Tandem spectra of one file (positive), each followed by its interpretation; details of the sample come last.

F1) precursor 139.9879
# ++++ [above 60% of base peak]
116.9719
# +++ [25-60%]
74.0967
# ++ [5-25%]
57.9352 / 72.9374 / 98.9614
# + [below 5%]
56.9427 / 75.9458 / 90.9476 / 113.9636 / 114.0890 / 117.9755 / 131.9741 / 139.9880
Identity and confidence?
Likely inorganic or metal-containing ion. (p = 0.80). Retention 8.3 min.

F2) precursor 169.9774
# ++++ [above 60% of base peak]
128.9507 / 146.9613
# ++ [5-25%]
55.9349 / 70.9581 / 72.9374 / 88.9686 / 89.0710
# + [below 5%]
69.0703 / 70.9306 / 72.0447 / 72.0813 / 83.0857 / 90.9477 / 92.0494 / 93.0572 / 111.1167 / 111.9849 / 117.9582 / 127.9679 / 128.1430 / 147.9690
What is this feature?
Likely inorganic or metal-containing ion. (p = 0.80). Retention 8.2 min.

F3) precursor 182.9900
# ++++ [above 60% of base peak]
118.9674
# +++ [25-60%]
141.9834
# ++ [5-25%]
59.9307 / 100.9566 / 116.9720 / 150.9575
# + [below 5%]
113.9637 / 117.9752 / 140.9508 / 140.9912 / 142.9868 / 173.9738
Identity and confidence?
Likely inorganic or metal-containing ion. (p = 0.80). Retention 8.2 min.

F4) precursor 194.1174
# ++++ [above 60% of base peak]
135.0440 [C8H7O2+] / 194.1174 [C11H16NO2+ precursor]
# ++ [5-25%]
58.0656 [C3H8N+] / 111.9683 / 112.9667 / 129.9787 / 130.9664 / 148.9771
# + [below 5%]
71.9405 / 71.9521 / 72.9373 / 107.0492 / 113.9642 / 130.9767 / 145.0117 / 155.8319
Best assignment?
Ion C11H16NO2+, likely [M]+ of C11H16NO2; structure open. (p = 0.75). Retention 8.2 min.
Chance of each structure for C11H16NO2 [M]+: (4-carboxyphenyl)methyl-trimethylazanium, C[N+](C)(C)Cc1ccc(C(=O)O)cc1, p=0.53; something else, p=0.47

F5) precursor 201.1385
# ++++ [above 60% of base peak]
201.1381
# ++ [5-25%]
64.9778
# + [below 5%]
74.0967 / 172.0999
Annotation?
Ion formula C13H17N2+; adduct and structure open. A better scan would help confirm this. Retention 8.2 min.

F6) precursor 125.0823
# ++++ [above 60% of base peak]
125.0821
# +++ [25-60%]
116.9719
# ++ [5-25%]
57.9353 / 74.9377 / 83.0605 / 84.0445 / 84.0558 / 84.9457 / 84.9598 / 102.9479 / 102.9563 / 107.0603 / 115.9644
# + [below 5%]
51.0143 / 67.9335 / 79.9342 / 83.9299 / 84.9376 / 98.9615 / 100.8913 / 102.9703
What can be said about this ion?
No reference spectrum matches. Formula: undetermined. Low-mass fragments fit 84.0558 C3H6N3+, 84.0445 C4H6NO+, 83.0605 C4H7N2+. Commonly read as 84.0445 (glutamate or glutamine fragment), though other structures fit. Retention 8.3 min.

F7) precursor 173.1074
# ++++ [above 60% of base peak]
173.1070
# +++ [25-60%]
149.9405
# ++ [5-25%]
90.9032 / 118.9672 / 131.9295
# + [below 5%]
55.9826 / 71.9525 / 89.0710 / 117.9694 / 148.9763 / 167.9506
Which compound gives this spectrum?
Likely inorganic or metal-containing ion. (p = 0.80). Retention 8.2 min.

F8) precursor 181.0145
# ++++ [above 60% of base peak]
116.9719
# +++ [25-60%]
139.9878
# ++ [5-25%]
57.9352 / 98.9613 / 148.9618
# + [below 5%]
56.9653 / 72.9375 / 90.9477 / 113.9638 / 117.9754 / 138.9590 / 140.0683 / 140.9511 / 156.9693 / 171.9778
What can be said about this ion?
Likely inorganic or metal-containing ion. (p = 0.80). Retention 8.2 min.

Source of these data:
Source: Rattus
Instrument: Q Exactive
Preparation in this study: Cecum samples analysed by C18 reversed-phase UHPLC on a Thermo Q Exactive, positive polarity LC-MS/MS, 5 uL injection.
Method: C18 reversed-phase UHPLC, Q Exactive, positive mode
Material: cecum
Data set: SEED - Rat Cecum
